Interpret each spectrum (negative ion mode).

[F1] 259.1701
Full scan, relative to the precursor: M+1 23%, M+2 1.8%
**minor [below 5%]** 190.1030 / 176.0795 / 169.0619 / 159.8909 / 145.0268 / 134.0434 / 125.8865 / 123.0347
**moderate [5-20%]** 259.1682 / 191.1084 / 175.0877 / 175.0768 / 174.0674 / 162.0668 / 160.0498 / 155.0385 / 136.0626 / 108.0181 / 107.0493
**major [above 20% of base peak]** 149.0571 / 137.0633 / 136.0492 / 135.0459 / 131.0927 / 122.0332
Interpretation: Ion C17H23O2-, likely [M-H]- of C17H24O2; structure open. Some main peaks are unassigned, so the spectrum may be mixed. Observed at 0.7 min. CE 20.

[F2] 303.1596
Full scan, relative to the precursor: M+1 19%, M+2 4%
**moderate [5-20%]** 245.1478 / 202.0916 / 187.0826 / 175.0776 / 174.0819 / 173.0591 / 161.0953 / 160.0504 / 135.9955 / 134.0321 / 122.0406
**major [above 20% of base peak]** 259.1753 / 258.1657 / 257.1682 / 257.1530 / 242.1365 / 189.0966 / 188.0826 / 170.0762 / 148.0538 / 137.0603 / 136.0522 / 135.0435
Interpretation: Tentative composition C18H23O4-. Some main peaks are unassigned, so the spectrum may be mixed. Observed at 0.7 min. CE 20.

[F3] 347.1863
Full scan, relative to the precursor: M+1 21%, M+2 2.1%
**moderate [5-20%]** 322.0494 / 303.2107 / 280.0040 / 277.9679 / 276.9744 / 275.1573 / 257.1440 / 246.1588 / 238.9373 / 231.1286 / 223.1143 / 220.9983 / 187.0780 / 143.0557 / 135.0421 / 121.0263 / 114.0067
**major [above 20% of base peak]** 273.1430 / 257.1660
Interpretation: Tentative composition C20H27O5-. This scan alone may not settle the call. Some main peaks are unassigned, so the spectrum may be mixed. Observed at 0.7 min. CE 20.

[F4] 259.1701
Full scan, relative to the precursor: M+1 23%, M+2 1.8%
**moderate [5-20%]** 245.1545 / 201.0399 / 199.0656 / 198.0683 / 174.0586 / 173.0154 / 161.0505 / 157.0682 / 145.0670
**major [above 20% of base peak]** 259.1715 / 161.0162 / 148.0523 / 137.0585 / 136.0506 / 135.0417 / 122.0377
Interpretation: Ion C17H23O2-, likely [M-H]- of C17H24O2; structure open. Some main peaks are unassigned, so the spectrum may be mixed. Observed at 0.7 min. CE 20.

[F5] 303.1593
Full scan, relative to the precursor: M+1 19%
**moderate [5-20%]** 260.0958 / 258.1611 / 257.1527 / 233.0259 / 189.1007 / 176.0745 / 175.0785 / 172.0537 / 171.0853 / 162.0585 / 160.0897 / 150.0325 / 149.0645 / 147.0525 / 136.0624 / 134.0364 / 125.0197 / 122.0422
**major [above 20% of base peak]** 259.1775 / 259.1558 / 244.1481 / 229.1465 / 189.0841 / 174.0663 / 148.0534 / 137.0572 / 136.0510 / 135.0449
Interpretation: Tentative composition C18H23O4-. Some main peaks are unassigned, so the spectrum may be mixed. Observed at 0.7 min. CE 20.

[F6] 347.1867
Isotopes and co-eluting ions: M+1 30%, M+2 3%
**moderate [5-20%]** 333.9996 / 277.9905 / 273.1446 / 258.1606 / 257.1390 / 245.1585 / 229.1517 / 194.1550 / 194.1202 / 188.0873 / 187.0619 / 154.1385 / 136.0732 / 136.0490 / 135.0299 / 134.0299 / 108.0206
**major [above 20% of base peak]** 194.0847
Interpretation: Tentative composition C20H27O5-. This scan alone may not settle the call. Some main peaks are unassigned, so the spectrum may be mixed. Observed at 0.7 min. CE 20.

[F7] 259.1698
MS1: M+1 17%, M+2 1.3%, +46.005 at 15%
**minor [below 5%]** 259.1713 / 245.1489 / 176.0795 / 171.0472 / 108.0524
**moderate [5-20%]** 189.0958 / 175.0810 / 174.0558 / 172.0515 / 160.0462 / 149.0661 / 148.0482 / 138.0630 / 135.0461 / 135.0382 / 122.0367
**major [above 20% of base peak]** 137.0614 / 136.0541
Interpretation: Tentative composition C17H23O2-. Observed at 0.7 min. CE 20.
Chance of each structure for C17H24O2 [M-H]-: CC(C)=CCCC(C)=CCc1c(O)cc(C)cc1O: 0.15; CC(C)=CCCC(C)=CCc1cc(O)c(C)cc1O: 0.12; CC(C)=CCCC(C)=CCc1c(C)cc(O)cc1O: 0.08; CC(C)=CCCC(C)=CCc1cc(O)cc(C)c1O: 0.04; other: 0.61
Assigned peaks: 259.1713 precursor; 137.0614 C8H9O2-; 135.0461 C8H7O2-

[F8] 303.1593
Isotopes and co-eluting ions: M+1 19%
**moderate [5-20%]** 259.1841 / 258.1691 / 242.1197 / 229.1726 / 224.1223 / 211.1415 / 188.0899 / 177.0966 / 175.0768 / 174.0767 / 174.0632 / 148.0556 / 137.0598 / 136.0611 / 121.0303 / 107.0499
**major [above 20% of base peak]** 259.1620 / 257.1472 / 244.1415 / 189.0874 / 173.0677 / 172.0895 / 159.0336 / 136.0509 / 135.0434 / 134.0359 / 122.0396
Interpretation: Tentative composition C18H23O4-. Some main peaks are unassigned, so the spectrum may be mixed. Observed at 0.7 min. CE 20.

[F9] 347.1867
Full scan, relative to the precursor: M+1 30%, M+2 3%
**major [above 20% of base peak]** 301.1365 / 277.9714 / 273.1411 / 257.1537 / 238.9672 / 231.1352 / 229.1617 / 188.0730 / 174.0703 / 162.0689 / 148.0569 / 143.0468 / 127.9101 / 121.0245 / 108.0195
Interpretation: Tentative composition C20H27O5-. This scan alone may not settle the call. Some main peaks are unassigned, so the spectrum may be mixed. Observed at 0.7 min. CE 20.

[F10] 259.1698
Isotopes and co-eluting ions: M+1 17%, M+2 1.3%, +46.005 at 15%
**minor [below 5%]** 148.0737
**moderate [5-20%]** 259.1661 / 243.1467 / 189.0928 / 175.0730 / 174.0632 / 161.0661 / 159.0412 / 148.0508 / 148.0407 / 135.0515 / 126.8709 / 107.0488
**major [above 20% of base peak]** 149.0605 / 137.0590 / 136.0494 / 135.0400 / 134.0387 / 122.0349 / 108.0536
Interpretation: Ion C17H23O2-, likely [M-H]- of C17H24O2; structure open. Some main peaks are unassigned, so the spectrum may be mixed. Observed at 0.7 min. CE 20.

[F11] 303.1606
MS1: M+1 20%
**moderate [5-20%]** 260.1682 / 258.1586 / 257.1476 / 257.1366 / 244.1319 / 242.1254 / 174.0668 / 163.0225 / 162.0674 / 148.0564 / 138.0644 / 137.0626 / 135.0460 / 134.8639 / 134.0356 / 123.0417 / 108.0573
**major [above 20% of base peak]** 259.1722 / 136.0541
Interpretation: Tentative composition C18H23O4-. Observed at 0.7 min. CE 20.
Assigned peaks: 259.1722 C17H23O2- (loss of CO2); 135.0460 C8H7O2-

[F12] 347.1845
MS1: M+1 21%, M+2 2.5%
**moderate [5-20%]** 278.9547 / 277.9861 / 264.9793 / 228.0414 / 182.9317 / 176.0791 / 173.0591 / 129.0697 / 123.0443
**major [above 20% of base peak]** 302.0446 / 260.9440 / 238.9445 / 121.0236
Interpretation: Tentative composition C20H27O5-. This scan alone may not settle the call. Some main peaks are unassigned, so the spectrum may be mixed. Observed at 0.7 min. CE 20.

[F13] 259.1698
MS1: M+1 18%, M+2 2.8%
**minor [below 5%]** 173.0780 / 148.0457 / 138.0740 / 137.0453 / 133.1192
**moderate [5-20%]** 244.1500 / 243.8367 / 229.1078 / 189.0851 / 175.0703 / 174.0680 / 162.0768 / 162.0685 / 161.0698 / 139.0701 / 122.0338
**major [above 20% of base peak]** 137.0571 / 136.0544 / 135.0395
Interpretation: Tentative composition C17H23O2-. May be an in-source fragment. Some main peaks are unassigned, so the spectrum may be mixed. Observed at 0.7 min. CE 20.

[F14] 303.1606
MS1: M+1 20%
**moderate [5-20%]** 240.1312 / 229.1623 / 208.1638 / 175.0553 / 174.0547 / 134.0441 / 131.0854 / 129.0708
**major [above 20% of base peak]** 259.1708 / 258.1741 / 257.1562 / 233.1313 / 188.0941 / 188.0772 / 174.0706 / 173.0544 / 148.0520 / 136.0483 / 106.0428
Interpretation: Tentative composition C18H23O4-. This scan alone may not settle the call. Some main peaks are unassigned, so the spectrum may be mixed. Observed at 0.8 min. CE 20.

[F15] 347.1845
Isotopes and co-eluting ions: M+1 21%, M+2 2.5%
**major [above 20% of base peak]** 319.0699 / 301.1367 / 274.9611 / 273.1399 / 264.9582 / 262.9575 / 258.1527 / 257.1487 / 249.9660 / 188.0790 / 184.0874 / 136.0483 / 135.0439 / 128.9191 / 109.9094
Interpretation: Tentative composition C20H27O5-. This scan alone may not settle the call. Some main peaks are unassigned, so the spectrum may be mixed. Observed at 0.8 min. CE 20.

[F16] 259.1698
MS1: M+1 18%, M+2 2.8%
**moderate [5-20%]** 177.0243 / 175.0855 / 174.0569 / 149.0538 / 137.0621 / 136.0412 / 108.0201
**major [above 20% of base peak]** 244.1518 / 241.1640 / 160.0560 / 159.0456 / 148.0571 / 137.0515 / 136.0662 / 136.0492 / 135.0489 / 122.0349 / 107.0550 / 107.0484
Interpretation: Tentative composition C17H23O2-. Some main peaks are unassigned, so the spectrum may be mixed. Observed at 0.8 min. CE 20.

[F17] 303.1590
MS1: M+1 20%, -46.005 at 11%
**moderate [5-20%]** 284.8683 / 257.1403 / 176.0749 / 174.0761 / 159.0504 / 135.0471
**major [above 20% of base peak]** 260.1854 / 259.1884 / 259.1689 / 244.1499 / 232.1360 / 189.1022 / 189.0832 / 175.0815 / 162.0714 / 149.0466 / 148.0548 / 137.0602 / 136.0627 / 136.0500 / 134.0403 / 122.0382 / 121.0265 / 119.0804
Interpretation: Tentative composition C18H23O4-. Some main peaks are unassigned, so the spectrum may be mixed. Observed at 0.8 min. CE 20.

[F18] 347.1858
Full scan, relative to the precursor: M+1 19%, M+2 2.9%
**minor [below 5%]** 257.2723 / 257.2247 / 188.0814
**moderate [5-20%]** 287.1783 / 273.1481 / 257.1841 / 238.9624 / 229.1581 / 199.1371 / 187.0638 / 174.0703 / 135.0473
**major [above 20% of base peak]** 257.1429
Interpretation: Tentative composition C20H27O5-. This scan alone may not settle the call. Some main peaks are unassigned, so the spectrum may be mixed. Observed at 0.8 min. CE 20.

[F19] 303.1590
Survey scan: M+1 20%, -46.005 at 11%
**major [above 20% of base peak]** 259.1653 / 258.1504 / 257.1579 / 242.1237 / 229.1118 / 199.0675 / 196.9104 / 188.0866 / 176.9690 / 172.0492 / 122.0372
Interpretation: Tentative composition C18H23O4-. This scan alone may not settle the call. Some main peaks are unassigned, so the spectrum may be mixed. Observed at 0.8 min. CE 20.

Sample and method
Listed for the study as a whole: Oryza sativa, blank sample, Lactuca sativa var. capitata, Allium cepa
Mass spectrometer: Waters Xevo G2 Q-Tof
This injection: tissue: leaf, stem; organism: Lindera praecox
Title: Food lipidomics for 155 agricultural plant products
